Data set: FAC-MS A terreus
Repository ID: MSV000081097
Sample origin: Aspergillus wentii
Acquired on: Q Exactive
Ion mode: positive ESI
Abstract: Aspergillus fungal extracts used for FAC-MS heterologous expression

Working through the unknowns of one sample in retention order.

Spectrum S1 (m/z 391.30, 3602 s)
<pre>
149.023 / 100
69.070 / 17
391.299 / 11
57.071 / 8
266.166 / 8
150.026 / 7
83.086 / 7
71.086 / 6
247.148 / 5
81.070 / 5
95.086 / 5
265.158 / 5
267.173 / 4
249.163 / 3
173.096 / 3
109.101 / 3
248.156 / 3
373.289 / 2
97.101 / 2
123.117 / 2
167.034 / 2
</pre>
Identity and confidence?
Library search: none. Formula: undetermined.

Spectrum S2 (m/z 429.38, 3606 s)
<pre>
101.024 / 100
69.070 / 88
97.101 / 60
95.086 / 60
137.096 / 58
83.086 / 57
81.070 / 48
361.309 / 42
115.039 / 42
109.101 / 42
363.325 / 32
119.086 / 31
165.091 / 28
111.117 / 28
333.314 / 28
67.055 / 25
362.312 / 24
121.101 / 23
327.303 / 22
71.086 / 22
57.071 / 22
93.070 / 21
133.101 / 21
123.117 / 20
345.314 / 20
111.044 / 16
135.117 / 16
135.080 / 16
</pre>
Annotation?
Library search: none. Formula: undetermined. Fragments with one fitting formula: 137.096 C9H13O+, 135.117 C10H15+, 135.080 C9H11O+, 133.101 C10H13+, 123.117 C9H15+, 119.086 C9H11+, 115.039 C5H7O3+, 111.117 C8H15+, 111.044 C6H7O2+, 109.101 C8H13+, 101.024 C4H5O3+, 97.101 C7H13+, 95.086 C7H11+, 93.070 C7H9+.

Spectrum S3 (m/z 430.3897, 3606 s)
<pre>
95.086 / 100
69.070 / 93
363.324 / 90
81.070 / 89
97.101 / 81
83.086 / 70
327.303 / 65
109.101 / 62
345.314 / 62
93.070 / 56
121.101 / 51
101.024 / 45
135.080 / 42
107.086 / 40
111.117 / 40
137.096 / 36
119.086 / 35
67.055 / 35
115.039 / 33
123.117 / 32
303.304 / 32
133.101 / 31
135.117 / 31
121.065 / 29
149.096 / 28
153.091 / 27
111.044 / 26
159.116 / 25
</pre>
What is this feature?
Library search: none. Formula: undetermined. Fragments with one fitting formula: 159.116 C12H15+, 149.096 C10H13O+, 137.096 C9H13O+, 135.117 C10H15+, 135.080 C9H11O+, 133.101 C10H13+, 123.117 C9H15+, 121.065 C8H9O+, 119.086 C9H11+, 115.039 C5H7O3+, 111.117 C8H15+, 111.044 C6H7O2+, 109.101 C8H13+, 107.086 C8H11+, 101.024 C4H5O3+, 97.101 C7H13+, 95.086 C7H11+, 93.070 C7H9+.

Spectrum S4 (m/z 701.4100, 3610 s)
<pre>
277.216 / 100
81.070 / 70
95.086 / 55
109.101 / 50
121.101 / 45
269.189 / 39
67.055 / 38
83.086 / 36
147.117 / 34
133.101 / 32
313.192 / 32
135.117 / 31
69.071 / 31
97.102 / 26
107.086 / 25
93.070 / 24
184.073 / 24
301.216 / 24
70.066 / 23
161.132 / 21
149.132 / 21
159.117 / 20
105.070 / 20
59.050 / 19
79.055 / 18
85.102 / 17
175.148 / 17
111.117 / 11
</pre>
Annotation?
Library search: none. Formula: undetermined. Fragments with one fitting formula: 161.132 C12H17+, 159.117 C12H15+, 149.132 C11H17+, 147.117 C11H15+, 135.117 C10H15+, 133.101 C10H13+, 111.117 C8H15+, 109.101 C8H13+, 107.086 C8H11+, 105.070 C8H9+, 97.102 C7H13+, 95.086 C7H11+, 93.070 C7H9+.

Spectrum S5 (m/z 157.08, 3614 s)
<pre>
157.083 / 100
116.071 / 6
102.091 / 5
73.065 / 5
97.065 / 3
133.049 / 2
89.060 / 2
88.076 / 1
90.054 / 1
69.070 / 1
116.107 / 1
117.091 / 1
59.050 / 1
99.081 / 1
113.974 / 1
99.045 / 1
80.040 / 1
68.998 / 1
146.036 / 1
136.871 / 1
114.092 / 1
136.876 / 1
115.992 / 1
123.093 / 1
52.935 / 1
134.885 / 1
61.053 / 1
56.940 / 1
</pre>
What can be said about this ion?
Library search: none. Formula: undetermined.

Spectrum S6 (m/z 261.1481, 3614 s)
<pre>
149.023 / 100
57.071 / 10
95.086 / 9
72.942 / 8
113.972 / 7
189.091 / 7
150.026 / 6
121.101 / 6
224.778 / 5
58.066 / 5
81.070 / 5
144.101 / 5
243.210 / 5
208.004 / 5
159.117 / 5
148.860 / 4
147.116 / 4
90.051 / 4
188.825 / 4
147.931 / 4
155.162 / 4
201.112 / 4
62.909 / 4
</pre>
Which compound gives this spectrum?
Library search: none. Formula: undetermined. Fragments with one fitting formula: 95.086 C7H11+.

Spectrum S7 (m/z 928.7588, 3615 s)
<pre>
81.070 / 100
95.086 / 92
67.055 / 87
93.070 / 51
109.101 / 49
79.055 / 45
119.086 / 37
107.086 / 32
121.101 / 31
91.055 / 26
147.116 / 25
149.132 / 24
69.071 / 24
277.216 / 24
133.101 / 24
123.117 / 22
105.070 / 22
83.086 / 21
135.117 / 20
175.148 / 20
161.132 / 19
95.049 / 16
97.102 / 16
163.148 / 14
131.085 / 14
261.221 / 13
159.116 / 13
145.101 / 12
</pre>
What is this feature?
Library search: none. Formula: undetermined. Fragments with one fitting formula: 163.148 C12H19+, 161.132 C12H17+, 159.116 C12H15+, 149.132 C11H17+, 147.116 C11H15+, 145.101 C11H13+, 135.117 C10H15+, 133.101 C10H13+, 131.085 C10H11+, 123.117 C9H15+, 119.086 C9H11+, 109.101 C8H13+, 107.086 C8H11+, 105.070 C8H9+, 97.102 C7H13+, 95.086 C7H11+, 95.049 C6H7O+, 93.070 C7H9+, 91.055 C7H7+. Possible markers: 91.055 (benzyl or tropylium).

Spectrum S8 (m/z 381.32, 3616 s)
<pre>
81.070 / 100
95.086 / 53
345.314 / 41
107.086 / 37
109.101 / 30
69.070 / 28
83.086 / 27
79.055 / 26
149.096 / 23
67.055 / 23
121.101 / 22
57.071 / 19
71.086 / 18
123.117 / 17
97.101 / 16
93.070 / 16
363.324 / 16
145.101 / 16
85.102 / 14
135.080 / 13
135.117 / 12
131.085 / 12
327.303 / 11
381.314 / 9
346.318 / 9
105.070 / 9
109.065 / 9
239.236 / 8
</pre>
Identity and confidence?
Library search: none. Formula: undetermined. Fragments with one fitting formula: 149.096 C10H13O+, 145.101 C11H13+, 135.117 C10H15+, 135.080 C9H11O+, 131.085 C10H11+, 123.117 C9H15+, 109.101 C8H13+, 109.065 C7H9O+, 107.086 C8H11+, 105.070 C8H9+, 97.101 C7H13+, 95.086 C7H11+, 93.070 C7H9+.

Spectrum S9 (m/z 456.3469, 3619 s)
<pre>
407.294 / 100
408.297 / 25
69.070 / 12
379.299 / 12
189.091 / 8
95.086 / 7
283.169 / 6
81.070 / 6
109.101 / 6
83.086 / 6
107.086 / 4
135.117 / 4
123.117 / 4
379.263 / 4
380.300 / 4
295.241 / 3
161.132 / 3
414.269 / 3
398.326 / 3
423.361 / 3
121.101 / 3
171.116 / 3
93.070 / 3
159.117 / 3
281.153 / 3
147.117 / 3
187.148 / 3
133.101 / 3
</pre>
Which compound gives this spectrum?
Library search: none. Formula: undetermined. Fragments with one fitting formula: 109.101 C8H13+, 95.086 C7H11+.

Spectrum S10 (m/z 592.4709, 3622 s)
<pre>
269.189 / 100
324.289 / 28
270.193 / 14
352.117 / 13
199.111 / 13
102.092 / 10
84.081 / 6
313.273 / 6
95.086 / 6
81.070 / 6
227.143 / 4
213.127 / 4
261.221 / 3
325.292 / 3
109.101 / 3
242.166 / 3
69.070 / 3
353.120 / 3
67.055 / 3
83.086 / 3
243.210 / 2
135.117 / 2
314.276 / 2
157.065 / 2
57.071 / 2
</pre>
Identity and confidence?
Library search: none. Formula: undetermined. Fragments with one fitting formula: 102.092 C5H12NO+, 95.086 C7H11+.

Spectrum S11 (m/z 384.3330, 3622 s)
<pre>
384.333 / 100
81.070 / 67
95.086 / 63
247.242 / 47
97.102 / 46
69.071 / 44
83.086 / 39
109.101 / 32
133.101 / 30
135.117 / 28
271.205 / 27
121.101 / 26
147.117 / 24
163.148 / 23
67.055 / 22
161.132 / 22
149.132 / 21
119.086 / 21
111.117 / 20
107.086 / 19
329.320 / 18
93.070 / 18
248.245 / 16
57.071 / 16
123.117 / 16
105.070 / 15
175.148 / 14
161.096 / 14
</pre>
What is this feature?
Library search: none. Formula: undetermined. Fragments with one fitting formula: 163.148 C12H19+, 161.132 C12H17+, 149.132 C11H17+, 147.117 C11H15+, 135.117 C10H15+, 133.101 C10H13+, 123.117 C9H15+, 119.086 C9H11+, 111.117 C8H15+, 109.101 C8H13+, 107.086 C8H11+, 105.070 C8H9+, 97.102 C7H13+, 95.086 C7H11+, 93.070 C7H9+.

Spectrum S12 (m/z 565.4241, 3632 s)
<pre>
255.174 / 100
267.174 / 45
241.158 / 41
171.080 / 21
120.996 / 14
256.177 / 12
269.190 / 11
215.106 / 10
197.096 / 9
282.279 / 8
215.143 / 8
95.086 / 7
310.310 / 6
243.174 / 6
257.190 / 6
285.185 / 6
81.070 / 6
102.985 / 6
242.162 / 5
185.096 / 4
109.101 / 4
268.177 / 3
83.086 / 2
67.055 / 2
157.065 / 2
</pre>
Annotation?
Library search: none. Formula: undetermined. Fragments with one fitting formula: 95.086 C7H11+.

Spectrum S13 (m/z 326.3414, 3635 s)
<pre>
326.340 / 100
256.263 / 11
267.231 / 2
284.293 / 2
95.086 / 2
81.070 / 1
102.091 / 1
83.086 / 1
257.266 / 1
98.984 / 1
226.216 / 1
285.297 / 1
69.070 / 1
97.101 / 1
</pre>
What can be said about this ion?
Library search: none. Formula: undetermined. Fragments with one fitting formula: 102.091 C5H12NO+, 95.086 C7H11+, 81.070 C6H9+.

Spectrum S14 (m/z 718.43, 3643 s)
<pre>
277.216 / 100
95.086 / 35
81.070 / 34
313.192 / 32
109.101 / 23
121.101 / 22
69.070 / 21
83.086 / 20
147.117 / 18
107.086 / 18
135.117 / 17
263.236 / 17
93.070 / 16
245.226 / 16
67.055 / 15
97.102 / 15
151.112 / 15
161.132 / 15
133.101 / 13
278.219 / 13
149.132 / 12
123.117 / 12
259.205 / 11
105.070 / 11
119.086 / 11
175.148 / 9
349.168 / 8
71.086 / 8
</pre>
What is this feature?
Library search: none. Formula: undetermined. Fragments with one fitting formula: 161.132 C12H17+, 151.112 C10H15O+, 149.132 C11H17+, 147.117 C11H15+, 135.117 C10H15+, 133.101 C10H13+, 123.117 C9H15+, 119.086 C9H11+, 109.101 C8H13+, 107.086 C8H11+, 105.070 C8H9+, 97.102 C7H13+, 95.086 C7H11+, 93.070 C7H9+.

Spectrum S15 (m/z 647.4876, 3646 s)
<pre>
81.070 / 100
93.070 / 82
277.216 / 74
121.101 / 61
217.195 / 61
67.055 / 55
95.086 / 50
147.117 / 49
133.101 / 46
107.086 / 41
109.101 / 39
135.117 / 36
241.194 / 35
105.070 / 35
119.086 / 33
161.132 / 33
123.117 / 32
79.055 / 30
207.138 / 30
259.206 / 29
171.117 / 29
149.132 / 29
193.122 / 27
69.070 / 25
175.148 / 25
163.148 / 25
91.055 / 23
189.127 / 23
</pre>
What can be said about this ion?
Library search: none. Formula: undetermined. Fragments with one fitting formula: 171.117 C13H15+, 163.148 C12H19+, 161.132 C12H17+, 149.132 C11H17+, 147.117 C11H15+, 135.117 C10H15+, 133.101 C10H13+, 123.117 C9H15+, 119.086 C9H11+, 109.101 C8H13+, 107.086 C8H11+, 105.070 C8H9+, 95.086 C7H11+, 93.070 C7H9+, 91.055 C7H7+. Possible markers: 91.055 (benzyl or tropylium).

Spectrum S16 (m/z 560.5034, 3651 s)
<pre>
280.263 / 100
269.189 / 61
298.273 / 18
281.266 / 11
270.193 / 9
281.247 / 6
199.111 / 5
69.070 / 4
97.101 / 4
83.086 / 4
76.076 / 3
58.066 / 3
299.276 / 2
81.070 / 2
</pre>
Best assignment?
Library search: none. Formula: undetermined.

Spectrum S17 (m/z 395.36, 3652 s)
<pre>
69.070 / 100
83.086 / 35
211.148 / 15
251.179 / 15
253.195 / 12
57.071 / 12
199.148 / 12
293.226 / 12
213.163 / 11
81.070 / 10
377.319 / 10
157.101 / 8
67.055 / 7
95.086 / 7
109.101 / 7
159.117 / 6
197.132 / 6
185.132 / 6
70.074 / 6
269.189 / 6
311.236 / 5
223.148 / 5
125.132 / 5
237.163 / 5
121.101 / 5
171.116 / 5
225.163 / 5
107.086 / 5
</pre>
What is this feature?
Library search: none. Formula: undetermined. Fragments with one fitting formula: 159.117 C12H15+, 157.101 C12H13+, 125.132 C9H17+, 109.101 C8H13+, 95.086 C7H11+.

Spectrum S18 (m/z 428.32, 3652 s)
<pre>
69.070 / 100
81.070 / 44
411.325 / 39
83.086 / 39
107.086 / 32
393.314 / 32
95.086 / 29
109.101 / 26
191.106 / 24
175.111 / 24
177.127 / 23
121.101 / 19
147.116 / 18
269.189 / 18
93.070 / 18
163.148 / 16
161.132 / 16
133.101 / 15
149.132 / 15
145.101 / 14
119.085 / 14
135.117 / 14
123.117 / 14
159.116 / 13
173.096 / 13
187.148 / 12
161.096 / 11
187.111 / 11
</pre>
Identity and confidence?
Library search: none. Formula: undetermined. Fragments with one fitting formula: 163.148 C12H19+, 161.132 C12H17+, 161.096 C11H13O+, 159.116 C12H15+, 149.132 C11H17+, 147.116 C11H15+, 145.101 C11H13+, 135.117 C10H15+, 133.101 C10H13+, 123.117 C9H15+, 119.085 C9H11+, 109.101 C8H13+, 107.086 C8H11+, 95.086 C7H11+, 93.070 C7H9+.

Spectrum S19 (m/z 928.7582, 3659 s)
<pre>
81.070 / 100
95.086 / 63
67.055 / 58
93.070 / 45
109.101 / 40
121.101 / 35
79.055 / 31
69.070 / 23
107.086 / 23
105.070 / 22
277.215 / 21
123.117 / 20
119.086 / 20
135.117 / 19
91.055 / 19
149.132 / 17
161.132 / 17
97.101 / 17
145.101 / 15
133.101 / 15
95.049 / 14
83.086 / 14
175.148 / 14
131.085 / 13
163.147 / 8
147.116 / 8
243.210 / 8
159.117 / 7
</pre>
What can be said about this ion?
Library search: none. Formula: undetermined. Fragments with one fitting formula: 161.132 C12H17+, 159.117 C12H15+, 149.132 C11H17+, 147.116 C11H15+, 145.101 C11H13+, 135.117 C10H15+, 133.101 C10H13+, 131.085 C10H11+, 123.117 C9H15+, 119.086 C9H11+, 109.101 C8H13+, 107.086 C8H11+, 105.070 C8H9+, 97.101 C7H13+, 95.086 C7H11+, 95.049 C6H7O+, 93.070 C7H9+, 91.055 C7H7+. Possible markers: 91.055 (benzyl or tropylium).
